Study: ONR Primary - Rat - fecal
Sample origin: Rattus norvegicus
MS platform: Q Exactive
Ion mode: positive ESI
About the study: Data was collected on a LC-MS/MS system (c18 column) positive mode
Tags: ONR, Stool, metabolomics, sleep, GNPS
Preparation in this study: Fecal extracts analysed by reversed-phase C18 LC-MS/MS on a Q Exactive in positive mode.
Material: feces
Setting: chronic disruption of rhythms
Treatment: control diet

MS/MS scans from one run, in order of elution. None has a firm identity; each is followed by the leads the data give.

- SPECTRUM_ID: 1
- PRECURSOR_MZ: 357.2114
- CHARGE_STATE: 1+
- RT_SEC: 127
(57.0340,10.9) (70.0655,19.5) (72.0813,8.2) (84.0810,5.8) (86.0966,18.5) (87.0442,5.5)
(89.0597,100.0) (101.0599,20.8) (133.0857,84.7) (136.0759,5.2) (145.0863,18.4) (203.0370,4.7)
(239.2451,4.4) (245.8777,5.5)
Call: Fragments with one fitting formula: 145.0863 C7H13O3+, 136.0759 C8H10NO+, 133.0857 C6H13O3+, 101.0599 C5H9O2+, 89.0597 C4H9O2+, 87.0442 C4H7O2+, 86.0966 C5H12N+, 84.0810 C5H10N+, 72.0813 C4H10N+, 70.0655 C4H8N+, 57.0340 C3H5O+. Possible markers: 133.0857 (polyethylene glycol unit), 89.0597 (polyethylene glycol unit), 86.0966 (leucine or isoleucine immonium). Formula: undetermined. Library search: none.

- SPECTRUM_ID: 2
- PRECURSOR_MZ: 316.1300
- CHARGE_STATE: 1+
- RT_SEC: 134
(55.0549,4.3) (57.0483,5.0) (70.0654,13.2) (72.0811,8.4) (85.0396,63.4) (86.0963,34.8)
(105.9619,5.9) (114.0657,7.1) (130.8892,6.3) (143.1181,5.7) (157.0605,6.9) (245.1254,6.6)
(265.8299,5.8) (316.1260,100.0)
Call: Fragments with one fitting formula: 157.0605 C6H9N2O3+, 114.0657 C4H8N3O+, 86.0963 C5H12N+, 85.0396 C3H5N2O+, 72.0811 C4H10N+, 70.0654 C4H8N+, 55.0549 C4H7+. Possible markers: 86.0963 (leucine or isoleucine immonium), 70.0654 (proline immonium). Formula: undetermined. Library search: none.

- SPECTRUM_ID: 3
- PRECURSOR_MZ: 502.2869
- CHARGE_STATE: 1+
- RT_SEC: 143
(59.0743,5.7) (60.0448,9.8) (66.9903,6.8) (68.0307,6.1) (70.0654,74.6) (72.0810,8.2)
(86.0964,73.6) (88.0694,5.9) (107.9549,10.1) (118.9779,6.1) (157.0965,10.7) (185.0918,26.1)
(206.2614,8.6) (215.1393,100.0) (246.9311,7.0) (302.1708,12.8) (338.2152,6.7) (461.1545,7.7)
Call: C22H40N5O8+; most likely C22H39N5O8 as [M+H]+. No structure assigned. (p = 0.76).
Peak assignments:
60.0448: C2H6NO+
70.0654: C4H8N+
72.0810: C4H10N+
86.0964: C5H12N+
157.0965: C7H13N2O2+
185.0918: C8H13N2O3+
215.1393: C10H19N2O3+
302.1708: C13H24N3O5+

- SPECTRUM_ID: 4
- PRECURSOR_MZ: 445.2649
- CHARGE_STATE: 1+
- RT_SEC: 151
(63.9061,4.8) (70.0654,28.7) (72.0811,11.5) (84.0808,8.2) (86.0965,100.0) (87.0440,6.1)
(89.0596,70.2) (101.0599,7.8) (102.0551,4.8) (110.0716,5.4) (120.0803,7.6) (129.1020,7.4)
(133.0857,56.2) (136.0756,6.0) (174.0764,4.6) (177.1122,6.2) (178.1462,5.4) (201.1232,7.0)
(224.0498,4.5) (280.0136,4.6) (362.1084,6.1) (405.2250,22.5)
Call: Fragments with one fitting formula: 136.0756 C8H10NO+, 133.0857 C6H13O3+, 120.0803 C8H10N+, 101.0599 C5H9O2+, 89.0596 C4H9O2+, 87.0440 C4H7O2+, 86.0965 C5H12N+, 84.0808 C5H10N+, 72.0811 C4H10N+, 70.0654 C4H8N+. Possible markers: 133.0857 (polyethylene glycol unit), 89.0596 (polyethylene glycol unit), 86.0965 (leucine or isoleucine immonium). Ranked ion formulas (unconfirmed): C20H37N4O7+ (score 0.14, explains 84%). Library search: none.

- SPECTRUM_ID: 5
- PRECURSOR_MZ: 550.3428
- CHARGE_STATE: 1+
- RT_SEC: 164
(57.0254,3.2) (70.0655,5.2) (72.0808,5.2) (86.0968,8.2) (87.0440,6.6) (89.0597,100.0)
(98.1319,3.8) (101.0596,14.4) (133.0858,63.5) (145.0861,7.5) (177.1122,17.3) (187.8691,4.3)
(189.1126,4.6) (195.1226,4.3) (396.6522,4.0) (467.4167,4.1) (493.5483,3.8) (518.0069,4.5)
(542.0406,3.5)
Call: Best ion formula, uncertain: C23H52NO13+. (p = 0.68).
Peak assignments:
87.0440: C4H7O2+
89.0597: C4H9O2+
101.0596: C5H9O2+
133.0858: C6H13O3+
145.0861: C7H13O3+
177.1122: C8H17O4+
189.1126: C9H17O4+
195.1226: C8H19O5+
Possible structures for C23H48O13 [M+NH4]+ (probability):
5% OCCOCCOCCOCCOCCOCC(O)COCCOCCOCCOCCOCCO (in silico)
4% OCCOCCOCCOCCOCCOCCOCCOCCOCCOCCOCC(O)CO (in silico)
3% OCCOCCOCCOCCOCCOCCOCC(O)COCCOCCOCCOCCO (in silico)
88% other

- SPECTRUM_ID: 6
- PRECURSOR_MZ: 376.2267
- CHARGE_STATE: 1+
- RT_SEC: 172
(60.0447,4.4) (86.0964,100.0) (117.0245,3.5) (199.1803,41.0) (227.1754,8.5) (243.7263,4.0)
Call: [M+H]+ of C17H33N3O4S; a weak lead is Leu-Ile-Met, CCC(C)C(NC(=O)C(N)CC(C)C)C(=O)NC(CCSC)C(=O)O or something close to it. (p = 0.51).
Peak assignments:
60.0447: C2H6NO+
86.0964: C5H12N+
199.1803: C11H23N2O+
227.1754: C12H23N2O2+

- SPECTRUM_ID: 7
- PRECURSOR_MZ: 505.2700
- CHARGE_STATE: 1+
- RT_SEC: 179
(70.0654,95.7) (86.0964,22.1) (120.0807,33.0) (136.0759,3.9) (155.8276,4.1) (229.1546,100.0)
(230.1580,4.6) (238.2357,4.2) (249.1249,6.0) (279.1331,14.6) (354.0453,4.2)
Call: Fragments with one fitting formula: 120.0807 C8H10N+, 86.0964 C5H12N+, 70.0654 C4H8N+. Possible markers: 120.0807 (phenylalanine immonium), 86.0964 (leucine or isoleucine immonium), 70.0654 (proline immonium). Ranked ion formulas (unconfirmed): C25H42N2NaO5S+ (score 0.17, explains 87%). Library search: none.

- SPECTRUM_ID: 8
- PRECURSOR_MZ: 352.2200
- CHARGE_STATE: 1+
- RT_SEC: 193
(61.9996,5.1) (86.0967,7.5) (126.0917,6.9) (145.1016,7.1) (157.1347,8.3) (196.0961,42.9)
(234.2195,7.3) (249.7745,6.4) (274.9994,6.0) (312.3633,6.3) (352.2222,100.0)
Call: Fragments with one fitting formula: 145.1016 C11H13+, 126.0917 C7H12NO+, 86.0967 C5H12N+. Possible markers: 86.0967 (leucine or isoleucine immonium). Formula: undetermined. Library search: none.

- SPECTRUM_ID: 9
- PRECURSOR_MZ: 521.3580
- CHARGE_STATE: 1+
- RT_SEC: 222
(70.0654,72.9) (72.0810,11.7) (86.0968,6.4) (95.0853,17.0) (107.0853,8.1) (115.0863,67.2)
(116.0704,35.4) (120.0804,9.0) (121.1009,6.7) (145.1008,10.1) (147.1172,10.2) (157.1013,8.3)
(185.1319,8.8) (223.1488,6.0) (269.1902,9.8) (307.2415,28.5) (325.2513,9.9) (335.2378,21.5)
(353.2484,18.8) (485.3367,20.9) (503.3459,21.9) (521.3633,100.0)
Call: Mass differences fit 2 H2O to 485.3367. Fragments with one fitting formula: 157.1013 C12H13+, 147.1172 C11H15+, 145.1008 C11H13+, 121.1009 C9H13+, 120.0804 C8H10N+, 116.0704 C5H10NO2+, 115.0863 C5H11N2O+, 107.0853 C8H11+, 95.0853 C7H11+, 86.0968 C5H12N+, 72.0810 C4H10N+, 70.0654 C4H8N+. Possible markers: 70.0654 (proline immonium). Formula: undetermined. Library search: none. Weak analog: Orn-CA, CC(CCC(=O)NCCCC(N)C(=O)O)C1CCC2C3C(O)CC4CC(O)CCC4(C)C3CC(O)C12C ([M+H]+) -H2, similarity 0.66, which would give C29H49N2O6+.

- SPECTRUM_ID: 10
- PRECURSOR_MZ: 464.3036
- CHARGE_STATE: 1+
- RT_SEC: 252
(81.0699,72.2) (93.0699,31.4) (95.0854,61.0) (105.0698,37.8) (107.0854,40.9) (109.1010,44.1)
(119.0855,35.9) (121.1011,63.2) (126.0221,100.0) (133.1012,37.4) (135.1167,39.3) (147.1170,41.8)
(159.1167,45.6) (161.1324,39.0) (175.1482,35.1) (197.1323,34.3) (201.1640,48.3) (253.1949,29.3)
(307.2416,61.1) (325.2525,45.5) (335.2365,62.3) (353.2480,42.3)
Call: Fragments with one fitting formula: 161.1324 C12H17+, 159.1167 C12H15+, 147.1170 C11H15+, 135.1167 C10H15+, 133.1012 C10H13+, 121.1011 C9H13+, 119.0855 C9H11+, 109.1010 C8H13+, 107.0854 C8H11+, 105.0698 C8H9+, 95.0854 C7H11+, 93.0699 C7H9+, 81.0699 C6H9+. Formula: undetermined. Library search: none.

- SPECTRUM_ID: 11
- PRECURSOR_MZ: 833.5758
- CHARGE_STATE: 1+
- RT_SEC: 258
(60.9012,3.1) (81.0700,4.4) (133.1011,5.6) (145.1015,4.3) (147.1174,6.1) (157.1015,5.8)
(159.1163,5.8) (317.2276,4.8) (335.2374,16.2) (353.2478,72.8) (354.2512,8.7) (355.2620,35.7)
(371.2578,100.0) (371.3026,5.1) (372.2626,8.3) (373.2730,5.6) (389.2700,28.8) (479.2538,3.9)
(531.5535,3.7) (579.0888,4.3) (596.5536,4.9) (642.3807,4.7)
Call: Fragments with one fitting formula: 159.1163 C12H15+, 157.1015 C12H13+, 147.1174 C11H15+, 133.1011 C10H13+. Formula: undetermined. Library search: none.

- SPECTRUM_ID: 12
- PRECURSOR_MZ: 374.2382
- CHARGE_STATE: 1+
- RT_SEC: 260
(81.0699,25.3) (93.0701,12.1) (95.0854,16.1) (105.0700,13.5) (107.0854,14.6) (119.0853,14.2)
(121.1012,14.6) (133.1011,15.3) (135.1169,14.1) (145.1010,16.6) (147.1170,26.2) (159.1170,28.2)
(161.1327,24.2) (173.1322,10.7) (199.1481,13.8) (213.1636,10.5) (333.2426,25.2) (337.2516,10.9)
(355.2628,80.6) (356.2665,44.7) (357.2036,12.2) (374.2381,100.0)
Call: Fragments with one fitting formula: 173.1322 C13H17+, 161.1327 C12H17+, 159.1170 C12H15+, 147.1170 C11H15+, 145.1010 C11H13+, 135.1169 C10H15+, 133.1011 C10H13+, 121.1012 C9H13+, 119.0853 C9H11+, 107.0854 C8H11+, 105.0700 C8H9+, 95.0854 C7H11+, 93.0701 C7H9+, 81.0699 C6H9+. Formula: undetermined. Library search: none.

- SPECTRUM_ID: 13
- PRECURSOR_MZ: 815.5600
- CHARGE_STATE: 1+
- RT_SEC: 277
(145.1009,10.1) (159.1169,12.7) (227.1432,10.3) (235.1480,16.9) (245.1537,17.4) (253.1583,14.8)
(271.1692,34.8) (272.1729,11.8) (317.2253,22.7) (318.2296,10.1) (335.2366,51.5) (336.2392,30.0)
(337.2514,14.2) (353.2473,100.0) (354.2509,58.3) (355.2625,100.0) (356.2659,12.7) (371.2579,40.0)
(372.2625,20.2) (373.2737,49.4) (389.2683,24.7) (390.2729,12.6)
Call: Best ion formula, uncertain: C48H77O10+. The selected precursor is its M+2 isotope peak. (p = 0.63)

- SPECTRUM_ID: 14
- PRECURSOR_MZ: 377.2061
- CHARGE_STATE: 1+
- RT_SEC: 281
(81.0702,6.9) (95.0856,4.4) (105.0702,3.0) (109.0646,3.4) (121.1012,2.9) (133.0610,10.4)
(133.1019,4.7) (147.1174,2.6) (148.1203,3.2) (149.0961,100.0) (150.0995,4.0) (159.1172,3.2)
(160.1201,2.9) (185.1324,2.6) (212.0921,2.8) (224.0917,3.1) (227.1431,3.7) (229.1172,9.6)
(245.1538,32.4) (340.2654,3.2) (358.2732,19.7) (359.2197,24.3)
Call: Fragments with one fitting formula: 149.0961 C10H13O+, 81.0702 C6H9+. Ranked ion formulas (unconfirmed): C20H29N2O5+ (score 0.29, explains 81%). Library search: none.

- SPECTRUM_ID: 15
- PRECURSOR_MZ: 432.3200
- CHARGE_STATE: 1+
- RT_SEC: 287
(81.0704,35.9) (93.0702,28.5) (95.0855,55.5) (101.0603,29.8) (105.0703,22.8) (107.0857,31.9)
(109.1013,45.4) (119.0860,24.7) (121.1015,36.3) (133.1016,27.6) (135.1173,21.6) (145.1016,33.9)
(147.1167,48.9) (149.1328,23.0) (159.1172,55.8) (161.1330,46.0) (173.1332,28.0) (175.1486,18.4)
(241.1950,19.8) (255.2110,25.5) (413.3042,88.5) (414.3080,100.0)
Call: Fragments with one fitting formula: 173.1332 C13H17+, 161.1330 C12H17+, 159.1172 C12H15+, 149.1328 C11H17+, 147.1167 C11H15+, 145.1016 C11H13+, 135.1173 C10H15+, 133.1016 C10H13+, 121.1015 C9H13+, 119.0860 C9H11+, 109.1013 C8H13+, 107.0857 C8H11+, 105.0703 C8H9+, 101.0603 C5H9O2+, 95.0855 C7H11+, 93.0702 C7H9+, 81.0704 C6H9+. Formula: undetermined. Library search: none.

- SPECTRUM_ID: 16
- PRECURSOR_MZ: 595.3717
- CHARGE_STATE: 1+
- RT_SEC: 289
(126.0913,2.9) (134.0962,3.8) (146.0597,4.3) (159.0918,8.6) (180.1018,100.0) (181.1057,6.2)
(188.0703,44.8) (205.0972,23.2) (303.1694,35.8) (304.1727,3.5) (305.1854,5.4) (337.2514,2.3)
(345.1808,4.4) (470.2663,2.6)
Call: [M+H]+ of C35H50N2O6; probably Trp-CA, CC(CCC(=O)NC(Cc1c[nH]c2ccccc12)C(=O)O)C1CCC2C3C(O)CC4CC(O)CCC4(C)C3CC(O)C12C or a near isomer. (p = 0.72).
Peak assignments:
146.0597: C9H8NO+
159.0918: C10H11N2+
180.1018: C10H14NO2+
188.0703: C11H10NO2+
205.0972: C11H13N2O2+
303.1694: C17H23N2O3+
305.1854: C17H25N2O3+
345.1808: C19H25N2O4+
Possible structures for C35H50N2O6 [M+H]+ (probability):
21% Trp-CA, CC(CCC(=O)NC(Cc1c[nH]c2ccccc12)C(=O)O)C1CCC2C3C(O)CC4CC(O)CCC4(C)C3CC(O)C12C
79% other

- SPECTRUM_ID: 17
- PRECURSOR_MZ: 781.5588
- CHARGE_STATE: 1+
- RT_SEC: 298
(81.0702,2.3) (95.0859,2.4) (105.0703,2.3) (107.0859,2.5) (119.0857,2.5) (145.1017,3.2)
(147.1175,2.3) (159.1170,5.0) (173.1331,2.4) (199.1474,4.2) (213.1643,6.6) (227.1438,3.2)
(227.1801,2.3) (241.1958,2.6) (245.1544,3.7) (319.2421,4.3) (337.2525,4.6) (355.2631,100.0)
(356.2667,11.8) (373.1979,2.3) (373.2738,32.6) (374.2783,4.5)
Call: Ion formula C48H77O8+; adduct and structure open. A better scan would help confirm this. (p = 0.91).
Peak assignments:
159.1170: C12H15+
199.1474: C15H19+
213.1643: C16H21+
319.2421: C24H31+
337.2525: C24H33O+
355.2631: C24H35O2+
373.2738: C24H37O3+

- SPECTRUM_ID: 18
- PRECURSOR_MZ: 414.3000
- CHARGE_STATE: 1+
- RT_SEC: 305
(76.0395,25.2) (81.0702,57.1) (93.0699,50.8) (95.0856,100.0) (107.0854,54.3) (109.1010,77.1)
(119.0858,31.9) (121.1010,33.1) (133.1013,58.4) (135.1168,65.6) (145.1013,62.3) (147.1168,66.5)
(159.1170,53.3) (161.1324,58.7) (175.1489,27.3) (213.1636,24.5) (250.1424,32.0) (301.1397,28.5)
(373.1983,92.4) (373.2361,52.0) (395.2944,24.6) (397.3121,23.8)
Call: [M+H-2H2O]+ of C26H43NO5; probably Glycoursodeoxycholic acid, CC(CCC(=O)NCC(=O)O)C1CCC2C3C(O)CC4CC(O)CCC4(C)C3CCC12C or a near isomer. (p = 0.83).
Peak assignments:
76.0395: C2H6NO2+
81.0702: C6H9+
93.0699: C7H9+
95.0856: C7H11+
107.0854: C8H11+
109.1010: C8H13+
119.0858: C9H11+
121.1010: C9H13+
133.1013: C10H13+
135.1168: C10H15+
145.1013: C11H13+
147.1168: C11H15+
159.1170: C12H15+
161.1324: C12H17+
175.1489: C13H19+
213.1636: C16H21+
Possible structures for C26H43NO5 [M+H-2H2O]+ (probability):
20% Glycoursodeoxycholic acid, CC(CCC(=O)NCC(=O)O)C1CCC2C3C(O)CC4CC(O)CCC4(C)C3CCC12C
7% Glycohyodeoxycholic acid, CC(CCC(=O)NCC(=O)O)C1CCC2C3CC(O)C4CC(O)CCC4(C)C3CCC12C
3% CC(CCC(=O)NCOC=O)C1CCC2C3C(O)CC4CC(O)CCC4(C)C3CCC12C
70% other

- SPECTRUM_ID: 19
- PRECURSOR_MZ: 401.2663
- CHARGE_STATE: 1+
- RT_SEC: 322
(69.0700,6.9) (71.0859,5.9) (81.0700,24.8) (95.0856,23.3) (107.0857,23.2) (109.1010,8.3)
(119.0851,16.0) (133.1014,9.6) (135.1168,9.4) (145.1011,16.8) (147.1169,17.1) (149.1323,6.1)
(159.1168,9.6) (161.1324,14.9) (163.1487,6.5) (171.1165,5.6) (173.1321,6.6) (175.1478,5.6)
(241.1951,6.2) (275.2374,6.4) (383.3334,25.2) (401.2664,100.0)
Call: Best ion formula, uncertain: C25H37O4+. A better scan would help confirm this. (p = 0.87).
Peak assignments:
69.0700: C5H9+
71.0859: C5H11+
81.0700: C6H9+
95.0856: C7H11+
107.0857: C8H11+
109.1010: C8H13+
119.0851: C9H11+
133.1014: C10H13+
135.1168: C10H15+
145.1011: C11H13+
147.1169: C11H15+
149.1323: C11H17+
159.1168: C12H15+
161.1324: C12H17+
163.1487: C12H19+
171.1165: C13H15+
173.1321: C13H17+
175.1478: C13H19+
241.1951: C18H25+
275.2374: C19H31O+
401.2664: C25H37O4+ (precursor)

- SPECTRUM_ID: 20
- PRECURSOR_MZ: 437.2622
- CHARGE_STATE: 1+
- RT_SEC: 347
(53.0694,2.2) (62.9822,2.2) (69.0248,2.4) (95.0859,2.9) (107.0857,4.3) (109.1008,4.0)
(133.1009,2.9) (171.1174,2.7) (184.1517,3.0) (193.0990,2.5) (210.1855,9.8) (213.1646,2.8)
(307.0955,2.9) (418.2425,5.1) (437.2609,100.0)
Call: Fragments with one fitting formula: 171.1174 C13H15+, 133.1009 C10H13+, 109.1008 C8H13+, 107.0857 C8H11+, 95.0859 C7H11+. Formula: undetermined. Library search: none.

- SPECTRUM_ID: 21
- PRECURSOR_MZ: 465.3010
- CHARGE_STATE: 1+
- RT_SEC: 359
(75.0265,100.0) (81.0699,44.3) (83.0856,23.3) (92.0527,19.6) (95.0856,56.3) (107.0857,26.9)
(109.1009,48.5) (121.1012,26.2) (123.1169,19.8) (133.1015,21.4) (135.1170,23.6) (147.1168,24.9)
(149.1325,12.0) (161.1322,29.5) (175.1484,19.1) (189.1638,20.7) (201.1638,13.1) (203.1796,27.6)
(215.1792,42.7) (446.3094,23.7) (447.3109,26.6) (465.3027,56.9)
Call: C27H45O4S+; most likely C27H48O6S as [M+H-2H2O]+. No structure assigned. A better scan would help confirm this. (p = 0.78).
Peak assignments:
75.0265: C3H7S+
81.0699: C6H9+
83.0856: C6H11+
95.0856: C7H11+
107.0857: C8H11+
109.1009: C8H13+
121.1012: C9H13+
123.1169: C9H15+
133.1015: C10H13+
135.1170: C10H15+
147.1168: C11H15+
149.1325: C11H17+
161.1322: C12H17+
175.1484: C13H19+
189.1638: C14H21+
201.1638: C15H21+
203.1796: C15H23+
215.1792: C16H23+
465.3027: C27H45O4S+ (precursor)
Possible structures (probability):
8% CC(CCCC(C)C1CCC2C3C(O)CC4CC(O)CCC4(C)C3CCC12C)COS(=O)(=O)O as [M+H-2H2O]+ (in silico)
6% CC(C)=CCCC(C)C1CCC2C3CC=C4CC(OS(=O)(=O)O)CCC4(C)C3CCC12C as [M+H]+
4% CC(C)C(CCC(C)C1CCC2C3C(O)CC4CC(O)CCC4(C)C3CCC12C)OS(=O)(=O)O as [M+H-2H2O]+
82% other
